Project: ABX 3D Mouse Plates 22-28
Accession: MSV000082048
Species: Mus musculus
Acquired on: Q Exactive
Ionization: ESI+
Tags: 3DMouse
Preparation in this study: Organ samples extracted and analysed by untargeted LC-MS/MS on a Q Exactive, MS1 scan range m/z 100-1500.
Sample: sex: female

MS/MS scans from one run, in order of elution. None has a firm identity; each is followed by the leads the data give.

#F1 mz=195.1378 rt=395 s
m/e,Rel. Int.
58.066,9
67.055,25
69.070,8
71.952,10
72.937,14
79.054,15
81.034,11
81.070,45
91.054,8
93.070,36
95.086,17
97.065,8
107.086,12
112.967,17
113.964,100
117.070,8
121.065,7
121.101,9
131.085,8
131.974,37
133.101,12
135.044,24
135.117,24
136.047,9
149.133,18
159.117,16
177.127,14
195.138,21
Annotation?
Main product ions: 135.117 C10H15+, 93.070 C7H9+, 81.070 C6H9+, 67.055 C5H7+. C12H19O2+; most likely C12H18O2 as [M+H]+. No structure assigned. Likely class: Lactones. (p = 0.93)

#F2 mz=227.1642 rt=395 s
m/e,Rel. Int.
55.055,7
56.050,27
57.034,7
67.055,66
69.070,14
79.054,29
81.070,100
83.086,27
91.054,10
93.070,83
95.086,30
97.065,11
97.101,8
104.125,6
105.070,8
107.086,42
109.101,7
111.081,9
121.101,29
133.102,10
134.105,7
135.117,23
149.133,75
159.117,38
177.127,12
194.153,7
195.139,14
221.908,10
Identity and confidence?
Fragments: 159.117 C12H15+, 149.133 C11H17+, 107.086 C8H11+, 93.070 C7H9+, 81.070 C6H9+, 67.055 C5H7+. C13H23O3+; most likely C13H22O3 as [M+H]+. No structure assigned. Likely class: Fatty Acyls. (p = 0.76)

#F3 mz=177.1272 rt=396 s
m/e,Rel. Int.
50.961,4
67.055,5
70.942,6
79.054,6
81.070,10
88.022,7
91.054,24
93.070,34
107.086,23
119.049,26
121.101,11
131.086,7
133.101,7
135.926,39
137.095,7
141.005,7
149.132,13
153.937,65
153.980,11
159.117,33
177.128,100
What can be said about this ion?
Fragments: 159.117 C12H15+, 119.049 C8H7O+, 93.070 C7H9+. Ion formula C12H17O+; adduct and structure open. (p = 1.00)

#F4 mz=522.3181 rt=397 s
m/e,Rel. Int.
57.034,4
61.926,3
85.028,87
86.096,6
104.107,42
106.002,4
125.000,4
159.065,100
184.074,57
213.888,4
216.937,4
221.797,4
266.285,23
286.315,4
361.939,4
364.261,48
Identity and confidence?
Fragment formulas: 159.065 C7H11O4+, 85.028 C4H5O2+. Tentatively the lipid PE O-20:2;O (C25H48NO8P, [M+H]+). (p = 0.91)

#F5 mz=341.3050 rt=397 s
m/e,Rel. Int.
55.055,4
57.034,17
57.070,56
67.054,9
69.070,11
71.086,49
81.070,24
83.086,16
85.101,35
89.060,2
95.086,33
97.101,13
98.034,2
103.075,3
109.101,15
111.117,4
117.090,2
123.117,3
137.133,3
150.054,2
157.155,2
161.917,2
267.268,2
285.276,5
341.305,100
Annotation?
Main product ions: 95.086 C7H11+, 85.101 C6H13+, 71.086 C5H11+, 57.070 C4H9+. Probably MG 18:0, C21H42O4, as [M+H-H2O]+. (p = 0.81)

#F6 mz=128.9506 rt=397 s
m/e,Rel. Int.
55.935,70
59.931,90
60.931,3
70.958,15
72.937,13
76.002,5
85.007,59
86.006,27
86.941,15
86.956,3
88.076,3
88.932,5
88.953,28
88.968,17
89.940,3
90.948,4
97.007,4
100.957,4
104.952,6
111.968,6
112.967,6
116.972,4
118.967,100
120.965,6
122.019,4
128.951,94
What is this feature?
Reads as inorganic or metal-containing ion. (p = 0.80)

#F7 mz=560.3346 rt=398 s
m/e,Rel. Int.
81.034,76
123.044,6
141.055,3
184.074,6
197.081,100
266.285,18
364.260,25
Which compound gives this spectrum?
Best ion formula, uncertain: C28H51NO8P+. This ion alone may not settle the call. (p = 0.78)

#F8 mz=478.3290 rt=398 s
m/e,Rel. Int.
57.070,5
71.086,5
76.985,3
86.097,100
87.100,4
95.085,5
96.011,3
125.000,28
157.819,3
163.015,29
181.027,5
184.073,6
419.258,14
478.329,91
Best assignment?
Probably LPC 16:0, C24H50NO7P, as [M+H-H2O]+. (p = 0.80)

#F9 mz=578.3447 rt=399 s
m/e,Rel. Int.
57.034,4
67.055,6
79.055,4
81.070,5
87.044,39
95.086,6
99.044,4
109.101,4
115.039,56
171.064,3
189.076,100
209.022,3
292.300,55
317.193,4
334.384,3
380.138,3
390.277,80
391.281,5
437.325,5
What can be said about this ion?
Fragment formulas: 390.277 C20H41NO4P+, 292.300 C20H38N+, 189.076 C8H13O5+, 115.039 C5H7O3+, 87.044 C4H7O2+, 67.055 C5H7+. Best ion formula, uncertain: C28H53NO9P+.

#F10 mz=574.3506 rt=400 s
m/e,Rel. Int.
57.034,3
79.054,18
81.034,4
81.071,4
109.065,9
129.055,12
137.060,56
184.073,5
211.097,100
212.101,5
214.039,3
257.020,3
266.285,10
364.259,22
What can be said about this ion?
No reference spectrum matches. Formula candidates: C29H53NO8P+ (96% of fragment height). Top candidate: [M+H]+ of C29H52NO8P. Under C29H53NO8P+: fragments: 266.285 C18H36N+, 211.097 C11H15O4+, 137.060 C8H9O2+, 129.055 C6H9O3+, 109.065 C7H9O+, 79.054 C6H7+.

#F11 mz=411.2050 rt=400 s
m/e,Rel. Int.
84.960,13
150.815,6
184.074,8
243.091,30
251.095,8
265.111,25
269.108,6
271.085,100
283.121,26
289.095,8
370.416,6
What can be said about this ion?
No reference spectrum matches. Formula candidates: C18H35O8S+ (75% of fragment height).

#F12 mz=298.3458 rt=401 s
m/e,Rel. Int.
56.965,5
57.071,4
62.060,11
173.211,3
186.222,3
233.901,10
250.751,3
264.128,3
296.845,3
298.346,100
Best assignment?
Best ion formula, uncertain: C20H44N+. This scan alone may not settle the call.

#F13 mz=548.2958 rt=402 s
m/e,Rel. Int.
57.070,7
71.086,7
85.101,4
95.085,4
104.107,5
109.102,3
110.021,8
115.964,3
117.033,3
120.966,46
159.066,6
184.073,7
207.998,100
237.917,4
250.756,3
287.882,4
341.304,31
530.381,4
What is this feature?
Assigned ions: 341.304 C21H41O3+, 207.998 C3H8NNaO6P+, 159.066 C7H11O4+, 110.021 C3H5NNaO2+, 71.086 C5H11+, 57.070 C4H9+. Probably LPS 18:0, C24H48NO9P, as [M+Na]+. (p = 0.77)

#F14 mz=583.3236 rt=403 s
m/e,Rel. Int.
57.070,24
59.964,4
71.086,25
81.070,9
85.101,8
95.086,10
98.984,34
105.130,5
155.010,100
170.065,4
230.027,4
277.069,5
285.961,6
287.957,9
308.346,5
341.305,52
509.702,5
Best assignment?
Fragment formulas: 341.305 C21H41O3+, 155.010 C3H8O5P+, 98.984 H4O4P+. Probably LPI 18:0, C27H53O12P, as [M+H-H2O]+. (p = 0.80)

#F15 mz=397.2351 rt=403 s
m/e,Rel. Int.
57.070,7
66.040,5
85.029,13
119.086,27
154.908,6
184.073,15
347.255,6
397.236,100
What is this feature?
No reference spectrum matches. Formula candidates: C18H38O7P+ (68% of fragment height). Low-mass fragments fit 119.086 C9H11+, 85.029 C4H5O2+, 57.070 C4H9+.

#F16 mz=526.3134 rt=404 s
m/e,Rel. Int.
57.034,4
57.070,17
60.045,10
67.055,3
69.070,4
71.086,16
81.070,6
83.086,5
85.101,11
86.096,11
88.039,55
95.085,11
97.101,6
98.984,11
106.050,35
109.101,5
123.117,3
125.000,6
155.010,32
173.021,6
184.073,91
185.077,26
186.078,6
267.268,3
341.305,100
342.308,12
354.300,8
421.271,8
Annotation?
Peaks explained: 341.305 C21H41O3+, 184.073 C5H15NO4P+, 106.050 C3H8NO3+, 88.039 C3H6NO2+. Tentatively the lipid LPS 18:0 (C24H48NO9P, [M+H]+). (p = 0.54)

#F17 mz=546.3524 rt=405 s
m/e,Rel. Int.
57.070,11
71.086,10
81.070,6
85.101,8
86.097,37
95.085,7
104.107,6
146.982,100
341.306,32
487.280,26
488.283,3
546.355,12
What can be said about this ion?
C26H54NNaO7P+; most likely C26H54NO7P as [M+Na]+. No structure assigned. Likely class: Glycerophospholipids. (p = 1.00)

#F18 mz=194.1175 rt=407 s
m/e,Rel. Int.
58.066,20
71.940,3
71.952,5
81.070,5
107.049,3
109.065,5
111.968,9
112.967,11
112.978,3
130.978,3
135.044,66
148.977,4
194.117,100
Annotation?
Peaks explained: 135.044 C8H7O2+, 81.070 C6H9+, 58.066 C3H8N+. [M]+ of C11H16NO2; best candidate, uncertain: (4-carboxyphenyl)methyl-trimethylazanium, C[N+](C)(C)Cc1ccc(C(=O)O)cc1. (p = 0.51).
Structure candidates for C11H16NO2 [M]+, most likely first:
(4-carboxyphenyl)methyl-trimethylazanium, C[N+](C)(C)Cc1ccc(C(=O)O)cc1 51%
none of these 49%

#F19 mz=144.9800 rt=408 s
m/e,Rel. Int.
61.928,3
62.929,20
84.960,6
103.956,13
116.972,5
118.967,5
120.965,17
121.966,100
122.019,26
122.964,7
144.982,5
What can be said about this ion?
Reads as inorganic or metal-containing ion. (p = 0.80)
